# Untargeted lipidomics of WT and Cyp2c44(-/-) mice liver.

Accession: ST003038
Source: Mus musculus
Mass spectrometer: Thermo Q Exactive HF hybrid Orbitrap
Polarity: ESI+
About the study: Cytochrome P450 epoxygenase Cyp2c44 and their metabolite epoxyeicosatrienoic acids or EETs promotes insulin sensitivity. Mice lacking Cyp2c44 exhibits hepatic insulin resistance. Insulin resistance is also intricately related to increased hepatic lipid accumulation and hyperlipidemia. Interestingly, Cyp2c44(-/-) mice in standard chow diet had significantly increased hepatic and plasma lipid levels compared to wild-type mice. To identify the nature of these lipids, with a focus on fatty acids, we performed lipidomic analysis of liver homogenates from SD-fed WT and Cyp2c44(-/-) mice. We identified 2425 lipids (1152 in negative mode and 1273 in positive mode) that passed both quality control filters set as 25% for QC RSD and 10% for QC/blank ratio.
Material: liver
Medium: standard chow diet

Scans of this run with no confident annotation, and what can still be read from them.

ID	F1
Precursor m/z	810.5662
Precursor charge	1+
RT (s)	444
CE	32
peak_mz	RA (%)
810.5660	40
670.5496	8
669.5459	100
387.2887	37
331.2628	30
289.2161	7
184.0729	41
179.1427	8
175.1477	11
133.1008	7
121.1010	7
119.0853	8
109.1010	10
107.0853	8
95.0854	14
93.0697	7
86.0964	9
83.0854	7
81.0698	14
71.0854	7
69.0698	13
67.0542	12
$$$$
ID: Precursor loses C2H8NO4P to 669.5459. Main product ions: 387.2887 C25H39O3+, 331.2628 C22H35O2+, 184.0729 C5H15NO4P+, 81.0698 C6H9+. Tentative composition C45H81NO9P+. Class: Glycerophospholipids. Estimated probability 0.74.

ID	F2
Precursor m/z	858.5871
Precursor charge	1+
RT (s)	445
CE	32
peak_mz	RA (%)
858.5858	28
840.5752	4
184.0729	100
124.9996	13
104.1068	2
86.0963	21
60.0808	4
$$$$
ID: Likely formula C46H84NO11P ([M+H]+, ion C46H85NO11P+). Class: Glycerophospholipids. Estimated probability 0.80.
Chance of each structure for C46H84NO11P [M+H]+: CCC=CCC(C=CC1C2CC(OO2)C1CC=CCCCC(=O)OC(COCCCCCCCCCCCCCCCCCC)COP(=O)([O-])OCC[N+](C)(C)C)OO 0.05 | CCCCCCCCCCCCCCCCCC(=O)OCC(COP(=O)([O-])OCC[N+](C)(C)C)OC(=O)CCCC=CCC1C(O)CC(=O)C1C=CC(O)CCCCC 0.04 | other 0.91

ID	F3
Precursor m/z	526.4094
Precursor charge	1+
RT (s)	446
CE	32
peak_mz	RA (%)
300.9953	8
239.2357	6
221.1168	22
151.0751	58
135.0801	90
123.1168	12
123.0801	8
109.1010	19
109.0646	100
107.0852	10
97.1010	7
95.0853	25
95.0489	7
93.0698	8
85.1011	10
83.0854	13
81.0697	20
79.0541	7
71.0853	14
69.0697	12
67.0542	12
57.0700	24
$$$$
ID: Likely formula C30H52O6 ([M+NH4]+, ion C30H56NO6+). Estimated probability 0.76.

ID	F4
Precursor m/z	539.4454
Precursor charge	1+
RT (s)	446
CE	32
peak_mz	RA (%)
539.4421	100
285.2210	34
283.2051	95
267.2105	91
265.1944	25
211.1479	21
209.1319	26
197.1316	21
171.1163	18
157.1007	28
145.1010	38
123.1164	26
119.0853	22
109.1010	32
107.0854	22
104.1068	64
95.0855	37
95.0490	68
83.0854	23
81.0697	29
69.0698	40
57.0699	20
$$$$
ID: Fragments with one fitting formula: 145.1010 C11H13+, 109.1010 C8H13+, 104.1068 C5H14NO+, 95.0855 C7H11+, 69.0698 C5H9+. Commonly read as 104.1068 (choline), though other structures fit. Ranked ion formulas (unconfirmed): C31H59N2O5+ 0.16.

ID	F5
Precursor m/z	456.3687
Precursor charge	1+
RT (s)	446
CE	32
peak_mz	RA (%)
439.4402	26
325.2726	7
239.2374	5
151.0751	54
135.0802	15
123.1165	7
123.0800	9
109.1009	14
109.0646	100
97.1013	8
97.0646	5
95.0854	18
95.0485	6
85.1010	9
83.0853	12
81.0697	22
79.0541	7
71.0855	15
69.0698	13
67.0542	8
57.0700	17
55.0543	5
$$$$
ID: Peaks explained: 151.0751 C9H11O2+, 109.0646 C7H9O+, 81.0697 C6H9+. Likely formula C26H46O5 ([M+NH4]+, ion C26H50NO5+). Estimated probability 0.80.

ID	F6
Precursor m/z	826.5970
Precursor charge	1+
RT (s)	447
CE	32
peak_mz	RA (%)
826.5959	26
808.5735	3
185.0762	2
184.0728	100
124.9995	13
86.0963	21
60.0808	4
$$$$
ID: Likely formula C46H84NO9P ([M+H]+, ion C46H85NO9P+). Class: Glycerophospholipids. Estimated probability 0.87.

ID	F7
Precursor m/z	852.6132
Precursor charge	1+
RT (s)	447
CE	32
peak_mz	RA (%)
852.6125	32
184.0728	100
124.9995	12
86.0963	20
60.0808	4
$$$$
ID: Main product ions: 184.0728 C5H15NO4P+, 124.9995 C2H6O4P+, 86.0963 C5H12N+, 60.0808 C3H10N+. Probably PC 40:5;O, C48H86NO9P, as [M+H]+. Estimated probability 0.74.

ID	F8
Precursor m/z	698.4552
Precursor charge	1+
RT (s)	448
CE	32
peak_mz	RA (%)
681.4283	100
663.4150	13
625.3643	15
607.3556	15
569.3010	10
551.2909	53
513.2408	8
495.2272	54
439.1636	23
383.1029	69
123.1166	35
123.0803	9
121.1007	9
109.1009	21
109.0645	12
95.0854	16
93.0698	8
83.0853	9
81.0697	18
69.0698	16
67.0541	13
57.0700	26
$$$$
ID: Precursor loses NH3 to 681.4283, H2O + NH3 to 663.4150. Fragments with one fitting formula: 109.1009 C8H13+, 95.0854 C7H11+, 81.0697 C6H9+, 69.0698 C5H9+, 57.0700 C4H9+.

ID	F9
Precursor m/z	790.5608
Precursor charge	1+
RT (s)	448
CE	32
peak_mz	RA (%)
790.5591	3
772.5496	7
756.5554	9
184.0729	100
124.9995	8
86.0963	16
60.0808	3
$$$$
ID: Assigned ions: 772.5496 C42H79NO9P+, 184.0729 C5H15NO4P+, 124.9995 C2H6O4P+, 86.0963 C5H12N+. Tentatively the lipid PC 34:2;O2 (C42H80NO10P, [M+H]+). Estimated probability 0.63.

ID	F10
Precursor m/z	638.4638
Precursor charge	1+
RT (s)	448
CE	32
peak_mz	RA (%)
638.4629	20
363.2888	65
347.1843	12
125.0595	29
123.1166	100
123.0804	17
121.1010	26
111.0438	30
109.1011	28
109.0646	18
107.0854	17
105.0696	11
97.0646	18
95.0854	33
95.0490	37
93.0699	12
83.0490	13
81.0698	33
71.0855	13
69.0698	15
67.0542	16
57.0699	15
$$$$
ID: Likely formula C36H60O8 ([M+NH4]+, ion C36H64NO8+). Estimated probability 0.83.

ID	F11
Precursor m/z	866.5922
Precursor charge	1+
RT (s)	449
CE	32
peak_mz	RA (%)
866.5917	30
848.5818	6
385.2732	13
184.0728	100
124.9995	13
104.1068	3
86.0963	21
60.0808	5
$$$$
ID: Tentatively the lipid PC 40:6;O2 (C48H84NO10P, [M+H]+). Estimated probability 0.68.

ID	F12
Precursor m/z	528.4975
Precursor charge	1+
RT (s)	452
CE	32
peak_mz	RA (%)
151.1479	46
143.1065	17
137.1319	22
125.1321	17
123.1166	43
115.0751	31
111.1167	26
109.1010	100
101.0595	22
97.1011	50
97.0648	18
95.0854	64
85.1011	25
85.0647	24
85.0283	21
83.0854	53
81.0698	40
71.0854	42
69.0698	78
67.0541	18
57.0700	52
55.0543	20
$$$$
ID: Fragments with one fitting formula: 109.1010 C8H13+, 95.0854 C7H11+, 83.0854 C6H11+, 69.0698 C5H9+, 57.0700 C4H9+. Ranked ion formulas (unconfirmed): C32H66NO4+ 0.86. If right, neutral C32H62O4, [M+NH4]+.

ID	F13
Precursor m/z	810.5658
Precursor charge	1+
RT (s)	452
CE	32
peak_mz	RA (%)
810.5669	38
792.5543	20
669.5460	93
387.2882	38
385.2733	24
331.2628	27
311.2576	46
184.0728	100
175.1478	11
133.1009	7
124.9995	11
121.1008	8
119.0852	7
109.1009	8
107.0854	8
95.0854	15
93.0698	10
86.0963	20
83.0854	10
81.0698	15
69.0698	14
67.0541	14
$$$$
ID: Precursor loses H2O to 792.5543, C2H8NO4P to 669.5460. Tentative composition C45H81NO9P+. Class: Glycerophospholipids. Estimated probability 0.74.

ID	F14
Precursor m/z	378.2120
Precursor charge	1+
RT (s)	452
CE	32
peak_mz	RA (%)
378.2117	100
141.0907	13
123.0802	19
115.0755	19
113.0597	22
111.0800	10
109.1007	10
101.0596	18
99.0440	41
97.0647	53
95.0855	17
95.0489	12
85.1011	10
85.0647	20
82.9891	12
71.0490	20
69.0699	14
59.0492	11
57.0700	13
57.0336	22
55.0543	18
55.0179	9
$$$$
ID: Likely formula C17H28O8 ([M+NH4]+, ion C17H32NO8+). This scan alone may not settle the call. Estimated probability 0.75.

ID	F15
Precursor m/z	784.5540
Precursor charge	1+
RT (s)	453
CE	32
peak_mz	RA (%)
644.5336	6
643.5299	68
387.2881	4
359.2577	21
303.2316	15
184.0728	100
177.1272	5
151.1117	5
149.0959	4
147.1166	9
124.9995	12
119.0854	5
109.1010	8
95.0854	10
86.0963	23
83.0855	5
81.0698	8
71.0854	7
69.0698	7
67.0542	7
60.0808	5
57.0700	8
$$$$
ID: Precursor loses C2H8NO4P to 643.5299. Tentative composition C43H79NO9P+. Class: Glycerophospholipids. Estimated probability 0.86.

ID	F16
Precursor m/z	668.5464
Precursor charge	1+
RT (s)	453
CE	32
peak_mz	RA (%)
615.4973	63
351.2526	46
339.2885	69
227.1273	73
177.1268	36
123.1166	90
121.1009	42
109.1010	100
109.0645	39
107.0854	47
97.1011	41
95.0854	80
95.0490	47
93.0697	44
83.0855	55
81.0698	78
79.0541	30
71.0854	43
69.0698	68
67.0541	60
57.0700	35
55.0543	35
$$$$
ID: Tentative composition C39H74NO7+. Estimated probability 0.54. The spectrum may be mixed.

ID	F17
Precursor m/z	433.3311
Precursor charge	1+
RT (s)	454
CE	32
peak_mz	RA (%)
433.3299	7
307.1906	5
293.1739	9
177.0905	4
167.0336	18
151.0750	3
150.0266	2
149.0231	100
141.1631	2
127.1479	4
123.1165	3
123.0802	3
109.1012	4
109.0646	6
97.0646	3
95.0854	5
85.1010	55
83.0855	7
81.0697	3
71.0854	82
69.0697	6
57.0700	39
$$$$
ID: Likely formula C27H44O4 ([M+H]+, ion C27H45O4+). Class: Benzene and substituted derivatives. Estimated probability 0.88.
Chance of each structure for C27H44O4 [M+H]+: CC(C)CCCCCCCOC(=O)c1ccccc1C(=O)OCCCCCCC(C)C 0.14 | 2-O-decyl 1-O-nonyl benzene-1,2-dicarboxylate, CCCCCCCCCCOC(=O)c1ccccc1C(=O)OCCCCCCCCC 0.09 | other 0.77

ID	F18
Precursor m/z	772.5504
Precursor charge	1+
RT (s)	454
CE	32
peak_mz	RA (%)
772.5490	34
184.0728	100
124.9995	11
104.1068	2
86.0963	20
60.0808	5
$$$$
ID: Probably PC 34:3;O, C42H78NO9P, as [M+H]+. Estimated probability 0.87.

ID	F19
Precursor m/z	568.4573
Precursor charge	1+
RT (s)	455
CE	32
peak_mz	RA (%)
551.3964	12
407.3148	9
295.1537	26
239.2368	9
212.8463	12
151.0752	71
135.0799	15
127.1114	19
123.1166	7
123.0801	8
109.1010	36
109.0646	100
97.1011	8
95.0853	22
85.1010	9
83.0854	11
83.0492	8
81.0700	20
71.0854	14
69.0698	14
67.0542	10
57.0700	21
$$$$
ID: Tentative composition C33H62NO6+.

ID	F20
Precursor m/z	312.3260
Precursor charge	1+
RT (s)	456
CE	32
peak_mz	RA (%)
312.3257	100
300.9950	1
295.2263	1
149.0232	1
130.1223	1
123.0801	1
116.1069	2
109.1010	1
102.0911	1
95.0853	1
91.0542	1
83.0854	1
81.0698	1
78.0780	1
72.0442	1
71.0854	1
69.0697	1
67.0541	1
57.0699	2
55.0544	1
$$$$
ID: Likely formula C20H41NO ([M+H]+, ion C20H42NO+). Estimated probability 0.97.
Chance of each structure for C20H41NO [M+H]+: N,N-dimethyloctadecanamide, CCCCCCCCCCCCCCCCCC(=O)N(C)C 0.30 | other 0.70

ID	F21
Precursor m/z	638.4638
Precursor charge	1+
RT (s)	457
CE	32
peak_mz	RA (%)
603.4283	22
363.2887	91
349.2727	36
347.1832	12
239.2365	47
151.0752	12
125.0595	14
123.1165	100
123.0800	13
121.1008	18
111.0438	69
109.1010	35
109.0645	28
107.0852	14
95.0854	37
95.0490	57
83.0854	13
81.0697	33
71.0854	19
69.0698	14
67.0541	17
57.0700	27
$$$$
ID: Precursor loses H2O + NH3 to 603.4283. Fragments: 363.2887 C23H39O3+, 349.2727 C22H37O3+, 239.2365 C16H31O+, 111.0438 C6H7O2+, 95.0854 C7H11+, 95.0490 C6H7O+. Likely formula C36H60O8 ([M+NH4]+, ion C36H64NO8+). Estimated probability 0.82.

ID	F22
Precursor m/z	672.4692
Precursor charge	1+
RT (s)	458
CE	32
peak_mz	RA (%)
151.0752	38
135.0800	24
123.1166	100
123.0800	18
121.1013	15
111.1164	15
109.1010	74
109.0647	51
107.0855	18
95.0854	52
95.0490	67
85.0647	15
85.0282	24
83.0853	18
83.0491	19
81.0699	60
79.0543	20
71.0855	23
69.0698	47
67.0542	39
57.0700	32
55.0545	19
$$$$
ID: Fragment formulas: 109.1010 C8H13+, 95.0490 C6H7O+. Tentative composition C36H66NO10+. Estimated probability 0.70.
